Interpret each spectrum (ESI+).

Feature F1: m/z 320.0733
[70.0654,74] (C4H8N+)
[84.0808,94] (C5H10N+)
[100.0756,100] (C5H10NO+)
[116.0705,53] (C5H10NO2+)
[171.1489,68]
[175.1191,49]
[186.1119,49] (C9H16NO3+)
[204.1223,42]
[301.1483,39]
[320.0733,98] (precursor)
Identity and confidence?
C10H19KNO8+; most likely C10H19NO8 as [M+K]+. No structure assigned. Another ion of the same compound would help confirm this. Elutes at 16 s.

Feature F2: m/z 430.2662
[72.0810,100] (C4H10N+)
[86.0963,5] (C5H12N+)
[115.0864,5] (C5H11N2O+)
[143.0813,18] (C6H11N2O2+)
[171.1491,12] (C9H19N2O+)
[189.1231,17] (C8H17N2O3+)
[197.1285,13] (C10H17N2O2+)
[199.1439,3]
[242.1498,26] (C11H20N3O3+)
[313.2214,4]
What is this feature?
C19H36N5O6+; most likely C19H35N5O6 as [M+H]+. No structure assigned. Elutes at 124 s.

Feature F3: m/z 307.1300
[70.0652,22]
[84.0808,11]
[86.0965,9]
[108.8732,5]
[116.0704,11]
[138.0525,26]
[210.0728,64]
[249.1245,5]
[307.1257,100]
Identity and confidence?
By mass alone: 116.0704 C5H10NO2+, 86.0965 C5H12N+, 84.0808 C5H10N+, 70.0652 C4H8N+. Often a marker: 84.0808 (lysine or pipecolate immonium), 70.0652 (proline immonium); isomers are possible. Elutes at 131 s.

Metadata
Organism or sample type: Mus musculus
Mass spectrometer: Q Exactive
Run details: time: post stress; treatment: BBS (control); method: C18 reverse phase, positive mode, Q Exactive; extract: methanol-water (1:1); latitude and longitude as deposited: 42.06 N, 87.67 W; strain: C57BL/6N; material: stool; sleep: sleep deprivation
Dataset: ONR Primary - Stool
